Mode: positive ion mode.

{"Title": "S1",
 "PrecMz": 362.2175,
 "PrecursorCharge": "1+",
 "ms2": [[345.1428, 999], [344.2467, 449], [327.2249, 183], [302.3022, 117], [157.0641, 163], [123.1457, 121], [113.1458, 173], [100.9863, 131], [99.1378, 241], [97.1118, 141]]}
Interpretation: Composition C17H32NO7+; not identified further. This scan alone may not settle the call. Retention 12.9 min.

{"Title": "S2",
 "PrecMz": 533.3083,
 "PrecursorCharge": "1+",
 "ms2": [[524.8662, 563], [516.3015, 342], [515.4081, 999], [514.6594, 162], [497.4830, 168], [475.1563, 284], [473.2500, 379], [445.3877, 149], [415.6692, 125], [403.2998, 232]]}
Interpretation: Best ion formula, uncertain: C30H45O8+. This scan alone may not settle the call. Retention 12.8 min.

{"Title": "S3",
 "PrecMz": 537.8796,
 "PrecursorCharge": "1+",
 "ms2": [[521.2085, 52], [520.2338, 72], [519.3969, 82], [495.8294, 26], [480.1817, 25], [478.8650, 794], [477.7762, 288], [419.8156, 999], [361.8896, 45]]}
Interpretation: Reads as inorganic or metal-containing ion. Retention 12.7 min.

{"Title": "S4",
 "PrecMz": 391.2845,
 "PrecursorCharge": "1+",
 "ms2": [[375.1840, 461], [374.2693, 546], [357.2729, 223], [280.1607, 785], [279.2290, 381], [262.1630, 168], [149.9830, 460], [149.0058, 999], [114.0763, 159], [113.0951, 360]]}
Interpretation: Best ion formula, uncertain: C24H39O4+. Much of the strong signal is not assigned to this ion. Retention 13.2 min.

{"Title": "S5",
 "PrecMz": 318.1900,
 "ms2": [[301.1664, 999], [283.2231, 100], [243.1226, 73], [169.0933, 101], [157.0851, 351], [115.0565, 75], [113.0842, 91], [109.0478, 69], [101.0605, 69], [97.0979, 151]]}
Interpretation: Composition C15H28NO6+; not identified further. This scan alone may not settle the call. Retention 12.5 min.

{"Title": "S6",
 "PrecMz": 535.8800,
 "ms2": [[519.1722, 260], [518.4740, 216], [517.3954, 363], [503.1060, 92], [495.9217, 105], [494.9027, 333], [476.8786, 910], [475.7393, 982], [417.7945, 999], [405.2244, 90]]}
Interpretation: Reads as inorganic or metal-containing ion. This scan alone may not settle the call. Retention 12.6 min.

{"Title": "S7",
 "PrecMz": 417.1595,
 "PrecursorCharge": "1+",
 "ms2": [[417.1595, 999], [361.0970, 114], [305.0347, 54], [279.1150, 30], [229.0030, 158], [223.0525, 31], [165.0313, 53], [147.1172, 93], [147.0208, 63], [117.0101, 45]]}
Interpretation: C19H31O6P2+; most likely C19H30O6P2 as [M+H]+. No structure assigned. Retention 12.8 min.
Ranked candidates for C19H30O6P2 [M+H]+: 0.55 CC(C)(C)c1ccc(OP2OCC3(COP(O)OC3)CO2)c(C(C)(C)C)c1 | 0.45 not listed
Assigned peaks: 417.1595 C19H31O6P2+ precursor | 361.0970 C15H23O6P2+ (C4H8 lost) | 305.0347 C11H15O6P2+ | 279.1150 C15H20O3P+ | 229.0030 C5H11O6P2+ | 223.0525 C11H12O3P+ | 147.1172 C11H15+ | 147.0208 C5H8O3P+

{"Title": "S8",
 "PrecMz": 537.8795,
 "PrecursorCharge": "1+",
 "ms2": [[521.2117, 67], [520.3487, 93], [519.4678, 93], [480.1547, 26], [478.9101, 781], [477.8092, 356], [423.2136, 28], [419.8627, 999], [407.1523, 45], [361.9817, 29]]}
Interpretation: Reads as inorganic or metal-containing ion. This scan alone may not settle the call. Retention 13.1 min.

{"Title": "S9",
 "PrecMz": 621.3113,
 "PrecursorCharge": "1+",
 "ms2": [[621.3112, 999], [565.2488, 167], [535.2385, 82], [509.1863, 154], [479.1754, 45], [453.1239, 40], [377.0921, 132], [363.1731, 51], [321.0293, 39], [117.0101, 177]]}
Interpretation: C33H51O7P2+; most likely C33H50O7P2 as [M+H]+. No structure assigned. This scan alone may not settle the call. Retention 13.1 min.
Ranked candidates for C33H50O7P2 [M+H]+: 0.29 CC(C)(C)c1ccc(OP2OCC3(CO2)COP(=O)(Oc2ccc(C(C)(C)C)cc2C(C)(C)C)OC3)c(C(C)(C)C)c1 | 0.03 CC(C)(C)c1ccc(OP2(=O)OCC3(CO2)COP(=O)(c2ccc(C(C)(C)C)cc2C(C)(C)C)OC3)c(C(C)(C)C)c1 (in silico) | 0.68 not listed
Assigned peaks: 621.3112 C33H51O7P2+ precursor | 565.2488 C29H43O7P2+ (C4H8 lost) | 535.2385 C28H41O6P2+ (C5H10O lost) | 509.1863 C25H35O7P2+ | 479.1754 C24H33O6P2+ | 453.1239 C21H27O7P2+ | 377.0921 C15H23O7P2+ | 363.1731 C20H28O4P+ | 321.0293 C11H15O7P2+

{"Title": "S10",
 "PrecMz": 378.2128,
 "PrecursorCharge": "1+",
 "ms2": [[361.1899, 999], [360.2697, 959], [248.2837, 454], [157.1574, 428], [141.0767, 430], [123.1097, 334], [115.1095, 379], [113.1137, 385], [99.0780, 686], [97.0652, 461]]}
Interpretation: Best ion formula, uncertain: C17H32NO8+. This scan alone may not settle the call. Retention 13.2 min.

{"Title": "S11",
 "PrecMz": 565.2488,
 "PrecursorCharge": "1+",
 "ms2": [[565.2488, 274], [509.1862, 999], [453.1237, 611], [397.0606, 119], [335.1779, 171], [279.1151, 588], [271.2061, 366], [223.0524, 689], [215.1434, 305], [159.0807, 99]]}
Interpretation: Best ion formula, uncertain: C29H43O7P2+. Retention 12.2 min.
Assigned peaks: 565.2488 C29H43O7P2+ precursor | 509.1862 C25H35O7P2+ (C4H8 lost) | 453.1237 C21H27O7P2+ | 397.0606 C17H19O7P2+ | 335.1779 C19H28O3P+ | 279.1151 C15H20O3P+ | 271.2061 C19H27O+ | 223.0524 C11H12O3P+ | 215.1434 C15H19O+ | 159.0807 C11H11O+

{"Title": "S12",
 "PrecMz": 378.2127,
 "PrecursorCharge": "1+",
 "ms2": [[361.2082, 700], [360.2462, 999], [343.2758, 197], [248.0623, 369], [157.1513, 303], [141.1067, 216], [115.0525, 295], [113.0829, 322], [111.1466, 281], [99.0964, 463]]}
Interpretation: Best ion formula, uncertain: C17H32NO8+. This scan alone may not settle the call. Retention 12.7 min.

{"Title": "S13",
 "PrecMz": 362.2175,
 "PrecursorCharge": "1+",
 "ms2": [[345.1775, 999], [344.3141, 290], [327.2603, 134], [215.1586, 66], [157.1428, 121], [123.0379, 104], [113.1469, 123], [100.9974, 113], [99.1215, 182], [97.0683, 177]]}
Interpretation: Composition C17H32NO7+; not identified further. This scan alone may not settle the call. Retention 13.2 min.

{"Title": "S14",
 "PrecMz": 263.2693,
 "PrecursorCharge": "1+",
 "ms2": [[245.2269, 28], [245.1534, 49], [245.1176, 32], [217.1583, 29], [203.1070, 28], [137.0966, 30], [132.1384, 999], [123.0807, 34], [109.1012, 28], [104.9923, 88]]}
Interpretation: Best ion formula, uncertain: C14H35N2O2+. Retention 13.1 min.
Assigned peaks: 132.1384 C7H18NO+

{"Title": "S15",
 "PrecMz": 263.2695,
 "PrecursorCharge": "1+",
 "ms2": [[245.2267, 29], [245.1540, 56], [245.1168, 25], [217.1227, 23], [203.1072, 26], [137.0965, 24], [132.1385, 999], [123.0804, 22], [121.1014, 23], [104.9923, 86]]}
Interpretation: Best ion formula, uncertain: C14H35N2O2+. Retention 12.8 min.
Assigned peaks: 132.1385 C7H18NO+

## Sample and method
Organism: Homo sapiens
Acquired on: LTQ Velos ETD
Study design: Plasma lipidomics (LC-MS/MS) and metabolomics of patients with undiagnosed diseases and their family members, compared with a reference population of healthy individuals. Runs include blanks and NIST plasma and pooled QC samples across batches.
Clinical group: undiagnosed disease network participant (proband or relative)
Material: blood plasma
Method: LC-MS/MS lipidomics, positive mode
Data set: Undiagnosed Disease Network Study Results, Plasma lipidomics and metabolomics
